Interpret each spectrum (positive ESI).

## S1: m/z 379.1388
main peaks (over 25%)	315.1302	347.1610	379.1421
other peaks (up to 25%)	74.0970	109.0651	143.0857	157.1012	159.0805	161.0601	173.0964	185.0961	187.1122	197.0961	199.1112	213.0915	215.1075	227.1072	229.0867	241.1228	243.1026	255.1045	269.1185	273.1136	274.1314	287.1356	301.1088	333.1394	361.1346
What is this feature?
Likely formula C19H22O8 ([M+H]+, ion C19H23O8+). RT = 3.2 min

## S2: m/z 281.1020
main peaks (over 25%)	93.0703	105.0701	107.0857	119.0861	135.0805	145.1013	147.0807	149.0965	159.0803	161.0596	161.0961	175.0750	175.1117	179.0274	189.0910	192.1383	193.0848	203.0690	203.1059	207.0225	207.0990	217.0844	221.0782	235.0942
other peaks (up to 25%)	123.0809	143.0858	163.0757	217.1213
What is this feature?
Likely formula C14H16O6 ([M+H]+, ion C14H17O6+). RT = 3.2 min.
Possible structures for C14H16O6 [M+H]+ (probability): 0.12 CC12COC(=O)C1(O)C1CC3(CC(=O)O1)C2=CCC3O | 0.05 CC12OC3(C)C4C(=O)OC1C1(C)OC4(C)C3C(=O)OC21 | 0.05 CC12OC3(C)C4OC(=O)C1C1(C)OC4(C)C3C(=O)OC21 | 0.78 other
Peak assignments: 93.0703 C7H9+ | 105.0701 C8H9+ | 107.0857 C8H11+ | 119.0861 C9H11+ | 123.0809 C8H11O+ | 135.0805 C9H11O+ | 143.0858 C11H11+ | 145.1013 C11H13+ | 147.0807 C10H11O+ | 149.0965 C10H13O+ | 159.0803 C11H11O+ | 161.0596 C10H9O2+ | 161.0961 C11H13O+ | 163.0757 C10H11O2+ | 175.0750 C11H11O2+ | 175.1117 C12H15O+ | 189.0910 C12H13O2+ loss of C2H4O4

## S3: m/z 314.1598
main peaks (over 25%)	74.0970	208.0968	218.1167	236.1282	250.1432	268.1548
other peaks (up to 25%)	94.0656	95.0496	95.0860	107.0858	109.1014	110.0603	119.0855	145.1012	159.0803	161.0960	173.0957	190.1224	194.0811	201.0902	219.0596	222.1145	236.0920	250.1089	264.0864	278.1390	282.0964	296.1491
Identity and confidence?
Likely formula C15H23NO6 ([M+H]+, ion C15H24NO6+). RT = 3.2 min.
Peak assignments: 74.0970 C4H12N+ | 94.0656 C6H8N+ | 95.0496 C6H7O+ | 95.0860 C7H11+ | 107.0858 C8H11+ | 109.1014 C8H13+ | 110.0603 C6H8NO+ | 119.0855 C9H11+ | 145.1012 C11H13+ | 159.0803 C11H11O+ | 161.0960 C11H13O+ | 173.0957 C12H13O+ | 190.1224 C12H16NO+ | 194.0811 C10H12NO3+ | 208.0968 C11H14NO3+ | 236.0920 C12H14NO4+ loss of C3H10O2 | 236.1282 C13H18NO3+ loss of C2H6O3 | 250.1089 C13H16NO4+ loss of C2H8O2 | 268.1548 C14H22NO4+ loss of CH2O2 | 278.1390 C15H20NO4+ loss of 2 H2O

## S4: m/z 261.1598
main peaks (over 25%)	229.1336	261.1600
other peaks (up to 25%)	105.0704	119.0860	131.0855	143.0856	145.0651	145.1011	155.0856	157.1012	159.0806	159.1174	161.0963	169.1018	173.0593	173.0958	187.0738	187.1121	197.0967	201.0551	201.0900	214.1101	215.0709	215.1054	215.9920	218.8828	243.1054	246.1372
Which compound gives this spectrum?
Tentative composition C15H21N2O2+. RT = 3.2 min.
Peak assignments: 105.0704 C8H9+ | 119.0860 C9H11+ | 131.0855 C10H11+ | 143.0856 C11H11+ | 145.0651 C10H9O+ | 145.1011 C11H13+ | 155.0856 C12H11+ | 157.1012 C12H13+ | 159.0806 C11H11O+ | 159.1174 C12H15+ | 161.0963 C11H13O+ | 169.1018 C13H13+ loss of C2H8N2O2 | 173.0593 C11H9O2+ loss of C4H12N2 | 173.0958 C12H13O+ loss of C3H8N2O | 187.1121 C13H15O+ loss of C2H6N2O | 197.0967 C14H13O+ loss of CH8N2O | 229.1336 C14H17N2O+ loss of CH4O | 261.1600 precursor

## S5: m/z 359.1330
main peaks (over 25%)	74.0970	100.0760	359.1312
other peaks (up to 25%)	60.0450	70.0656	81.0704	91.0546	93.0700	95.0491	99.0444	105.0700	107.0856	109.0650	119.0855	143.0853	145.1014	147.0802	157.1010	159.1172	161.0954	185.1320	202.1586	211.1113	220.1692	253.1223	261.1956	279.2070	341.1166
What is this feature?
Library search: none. No confident formula. Small ions: 159.1172 C12H15+, 145.1014 C11H13+, 119.0855 C9H11+, 109.0650 C7H9O+, 107.0856 C8H11+, 105.0700 C8H9+, 100.0760 C5H10NO+, 99.0444 C5H7O2+, 95.0491 C6H7O+, 93.0700 C7H9+, 91.0546 C7H7+, 81.0704 C6H9+, 74.0970 C4H12N+, 70.0656 C4H8N+, 60.0450 C2H6NO+. Commonly read as 91.0546 (benzyl or tropylium), 70.0656 (proline immonium), though other structures fit. RT = 3.2 min

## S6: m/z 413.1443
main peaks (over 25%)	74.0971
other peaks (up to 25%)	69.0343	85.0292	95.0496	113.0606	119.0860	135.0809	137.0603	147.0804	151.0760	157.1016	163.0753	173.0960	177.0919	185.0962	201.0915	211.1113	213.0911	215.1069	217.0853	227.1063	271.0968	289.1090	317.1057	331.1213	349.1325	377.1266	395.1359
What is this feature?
Tentative composition C19H25O10+. RT = 3.2 min.
Peak assignments: 69.0343 C4H5O+ | 85.0292 C4H5O2+ | 95.0496 C6H7O+ | 113.0606 C6H9O2+ | 119.0860 C9H11+ | 135.0809 C9H11O+ | 137.0603 C8H9O2+ | 147.0804 C10H11O+ | 151.0760 C9H11O2+ | 157.1016 C12H13+ | 163.0753 C10H11O2+ | 173.0960 C12H13O+ | 177.0919 C11H13O2+ | 185.0962 C13H13O+ | 201.0915 C13H13O2+ | 213.0911 C14H13O2+ | 215.1069 C14H15O2+ | 271.0968 C16H15O4+ | 395.1359 C19H23O9+ loss of H2O

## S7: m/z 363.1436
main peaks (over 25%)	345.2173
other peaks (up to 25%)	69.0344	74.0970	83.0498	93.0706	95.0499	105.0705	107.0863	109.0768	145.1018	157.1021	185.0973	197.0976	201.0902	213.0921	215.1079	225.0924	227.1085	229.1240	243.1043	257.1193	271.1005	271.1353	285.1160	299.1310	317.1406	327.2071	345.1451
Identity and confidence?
Tentative composition C19H23O7+. RT = 3.2 min

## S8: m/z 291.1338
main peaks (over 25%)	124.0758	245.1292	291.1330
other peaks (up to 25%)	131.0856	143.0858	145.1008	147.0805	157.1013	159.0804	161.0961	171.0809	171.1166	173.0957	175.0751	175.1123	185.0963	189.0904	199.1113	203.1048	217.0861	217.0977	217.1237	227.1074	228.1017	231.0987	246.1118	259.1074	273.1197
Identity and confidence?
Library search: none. Ranked ion formulas (unconfirmed): C15H19N2O4+ (score 0.93, explains 44%). If right, neutral C15H18N2O4, [M+H]+. Under C15H19N2O4+: peaks explained: 245.1292 C14H17N2O2+, 228.1017 C14H14NO2+, 217.1237 C14H17O2+, 217.0977 C12H13N2O2+, 217.0861 C13H13O3+, 185.0963 C13H13O+, 175.1123 C12H15O+, 175.0751 C11H11O2+, 173.0957 C12H13O+, 171.1166 C13H15+, 171.0809 C12H11O+, 161.0961 C11H13O+, 159.0804 C11H11O+, 157.1013 C12H13+, 147.0805 C10H11O+, 145.1008 C11H13+, 143.0858 C11H11+, 131.0856 C10H11+, 124.0758 C7H10NO+. Losses from the precursor: CH4O to 259.1074, CH2O2 to 245.1292. RT = 3.3 min

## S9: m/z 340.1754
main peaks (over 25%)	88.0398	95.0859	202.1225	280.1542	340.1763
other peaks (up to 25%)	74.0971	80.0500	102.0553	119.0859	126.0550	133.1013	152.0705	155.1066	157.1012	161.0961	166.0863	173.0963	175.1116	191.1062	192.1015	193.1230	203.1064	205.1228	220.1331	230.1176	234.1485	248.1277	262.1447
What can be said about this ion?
Likely formula C17H25NO6 ([M+H]+, ion C17H26NO6+). Class: Carboxylic acids and derivatives. RT = 3.3 min.
Peak assignments: 74.0971 C4H12N+ | 80.0500 C5H6N+ | 88.0398 C3H6NO2+ | 95.0859 C7H11+ | 102.0553 C4H8NO2+ | 119.0859 C9H11+ | 126.0550 C6H8NO2+ | 133.1013 C10H13+ | 152.0705 C8H10NO2+ | 155.1066 C9H15O2+ | 157.1012 C12H13+ | 161.0961 C11H13O+ | 166.0863 C9H12NO2+ | 173.0963 C12H13O+ | 175.1116 C12H15O+ | 193.1230 C12H17O2+ | 202.1225 C13H16NO+ | 203.1064 C13H15O2+ | 205.1228 C13H17O2+ | 220.1331 C13H18NO2+ | 230.1176 C14H16NO2+ | 262.1447 C15H20NO3+ loss of C2H6O3 | 280.1542 C15H22NO4+ loss of C2H4O2 | 340.1763 precursor

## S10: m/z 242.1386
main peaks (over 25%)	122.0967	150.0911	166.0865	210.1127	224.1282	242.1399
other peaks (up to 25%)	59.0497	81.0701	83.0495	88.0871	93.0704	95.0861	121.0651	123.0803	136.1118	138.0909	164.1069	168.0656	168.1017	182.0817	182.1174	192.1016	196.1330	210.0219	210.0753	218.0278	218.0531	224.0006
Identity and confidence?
Likely formula C12H19NO4 ([M+H]+, ion C12H20NO4+). RT = 3.3 min.
Peak assignments: 59.0497 C3H7O+ | 81.0701 C6H9+ | 83.0495 C5H7O+ | 93.0704 C7H9+ | 95.0861 C7H11+ | 121.0651 C8H9O+ | 122.0967 C8H12N+ | 123.0803 C8H11O+ | 136.1118 C9H14N+ | 138.0909 C8H12NO+ | 150.0911 C9H12NO+ loss of C3H8O3 | 164.1069 C10H14NO+ loss of C2H6O3 | 166.0865 C9H12NO2+ loss of C3H8O2 | 168.0656 C8H10NO3+ loss of C4H10O | 168.1017 C9H14NO2+ loss of C3H6O2 | 182.0817 C9H12NO3+ loss of C3H8O | 182.1174 C10H16NO2+ loss of C2H4O2 | 192.1016 C11H14NO2+ loss of CH6O2 | 196.1330 C11H18NO2+ loss of CH2O2 | 210.1127 C11H16NO3+ loss of CH4O | 224.1282 C12H18NO3+ loss of H2O | 242.1399 precursor

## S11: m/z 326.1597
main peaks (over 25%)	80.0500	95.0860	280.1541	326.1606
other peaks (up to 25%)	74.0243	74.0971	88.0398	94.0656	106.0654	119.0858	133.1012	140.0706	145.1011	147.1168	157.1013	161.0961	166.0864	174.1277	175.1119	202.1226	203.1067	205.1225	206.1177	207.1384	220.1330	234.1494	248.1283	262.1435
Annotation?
Likely formula C16H23NO6 ([M+H]+, ion C16H24NO6+). Class: Carboxylic acids and derivatives. RT = 3.3 min.
Possible structures for C16H23NO6 [M+H]+ (probability): 0.09 COC(=O)CC1C(C(C)=CC=CC(C)C(=O)O)CNC1C(=O)O (in silico) | 0.06 CC(=CC=CC(C)(C)C(=O)O)C1CNC(C(=O)O)C1CC(=O)O | 0.03 COC(=O)C(C)C=CC=C(C)C1CNC(C(=O)O)C1CC(=O)O (in silico) | 0.82 other
Peak assignments: 74.0243 C2H4NO2+ | 74.0971 C4H12N+ | 80.0500 C5H6N+ | 88.0398 C3H6NO2+ | 94.0656 C6H8N+ | 95.0860 C7H11+ | 106.0654 C7H8N+ | 119.0858 C9H11+ | 133.1012 C10H13+ | 140.0706 C7H10NO2+ | 145.1011 C11H13+ | 147.1168 C11H15+ | 157.1013 C12H13+ | 161.0961 C11H13O+ | 166.0864 C9H12NO2+ | 174.1277 C12H16N+ | 175.1119 C12H15O+ | 202.1226 C13H16NO+ | 203.1067 C13H15O2+ | 205.1225 C13H17O2+ | 206.1177 C12H16NO2+ | 207.1384 C13H19O2+ | 220.1330 C13H18NO2+ | 234.1494 C14H20NO2+ loss of C2H4O4 | 248.1283 C14H18NO3+ loss of C2H6O3 | 326.1606 precursor

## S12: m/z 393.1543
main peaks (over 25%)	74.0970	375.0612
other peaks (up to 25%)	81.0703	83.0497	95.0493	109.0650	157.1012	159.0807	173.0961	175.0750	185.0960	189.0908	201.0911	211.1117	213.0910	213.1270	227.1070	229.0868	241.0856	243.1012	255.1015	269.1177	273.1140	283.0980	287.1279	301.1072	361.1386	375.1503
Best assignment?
Tentative composition C20H25O8+. RT = 3.4 min.
Possible structures for C20H24O8 [M+H]+ (probability): 0.10 C=C1C(=O)OC2C=C(C)C3=CC(=O)C(C)(CC(OC(=O)C(C)(O)C(C)O)C12)O3 | 0.90 other
Peak assignments: 81.0703 C6H9+ | 83.0497 C5H7O+ | 95.0493 C6H7O+ | 109.0650 C7H9O+ | 157.1012 C12H13+ | 159.0807 C11H11O+ | 173.0961 C12H13O+ | 175.0750 C11H11O2+ | 185.0960 C13H13O+ | 189.0908 C12H13O2+ | 201.0911 C13H13O2+ | 211.1117 C15H15O+ | 213.0910 C14H13O2+ | 227.1070 C15H15O2+ | 229.0868 C14H13O3+ | 241.0856 C15H13O3+ | 255.1015 C16H15O3+ | 269.1177 C17H17O3+ | 283.0980 C17H15O4+ | 287.1279 C17H19O4+ | 301.1072 C17H17O5+ loss of C3H8O3

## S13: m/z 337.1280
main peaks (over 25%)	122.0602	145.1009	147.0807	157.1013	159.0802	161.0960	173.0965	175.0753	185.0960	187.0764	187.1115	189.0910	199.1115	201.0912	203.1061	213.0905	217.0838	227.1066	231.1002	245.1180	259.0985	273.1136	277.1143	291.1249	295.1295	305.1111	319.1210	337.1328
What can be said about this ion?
Likely formula C17H20O7 ([M+H]+, ion C17H21O7+). RT = 3.4 min.
Peak assignments: 145.1009 C11H13+ | 147.0807 C10H11O+ | 157.1013 C12H13+ | 159.0802 C11H11O+ | 161.0960 C11H13O+ | 173.0965 C12H13O+ | 175.0753 C11H11O2+ | 185.0960 C13H13O+ | 187.0764 C12H11O2+ | 187.1115 C13H15O+ | 189.0910 C12H13O2+ | 199.1115 C14H15O+ | 201.0912 C13H13O2+ | 227.1066 C15H15O2+ | 245.1180 C15H17O3+ loss of C2H4O4 | 273.1136 C16H17O4+ loss of CH2O2 + H2O | 337.1328 precursor

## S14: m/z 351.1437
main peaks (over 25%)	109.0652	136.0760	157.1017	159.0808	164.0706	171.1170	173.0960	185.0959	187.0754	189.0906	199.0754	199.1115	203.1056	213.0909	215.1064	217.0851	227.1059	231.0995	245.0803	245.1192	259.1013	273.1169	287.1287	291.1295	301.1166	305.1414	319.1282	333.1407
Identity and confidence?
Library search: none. No confident formula. Losses from the precursor: CH2O2 + H2O to 287.1287, C6H10O5 to 189.0906. Small ions: 171.1170 C13H15+, 157.1017 C12H13+, 136.0760 C8H10NO+, 109.0652 C7H9O+. Commonly read as 136.0760 (tyrosine immonium), though other structures fit. RT = 3.4 min

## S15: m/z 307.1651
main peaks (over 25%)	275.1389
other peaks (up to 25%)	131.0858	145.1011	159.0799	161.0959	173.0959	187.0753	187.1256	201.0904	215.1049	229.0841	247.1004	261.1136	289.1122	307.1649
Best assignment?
Tentative composition C16H23N2O4+. A better scan would help confirm this. RT = 3.4 min.
Peak assignments: 131.0858 C10H11+ | 145.1011 C11H13+ | 161.0959 C11H13O+ | 173.0959 C12H13O+ | 187.0753 C12H11O2+ | 261.1136 C15H17O4+ loss of CH6N2 | 275.1389 C15H19N2O3+ loss of CH4O | 307.1649 precursor

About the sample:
Source given for the study: environmental samples
Instrument: Q Exactive HF
Preparation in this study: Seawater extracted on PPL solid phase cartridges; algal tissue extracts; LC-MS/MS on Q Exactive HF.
Material: seawater dissolved organic matter
Water position: Benthos
Extract: PPL solid phase extraction
Setting: kelp forest site 1
Dataset: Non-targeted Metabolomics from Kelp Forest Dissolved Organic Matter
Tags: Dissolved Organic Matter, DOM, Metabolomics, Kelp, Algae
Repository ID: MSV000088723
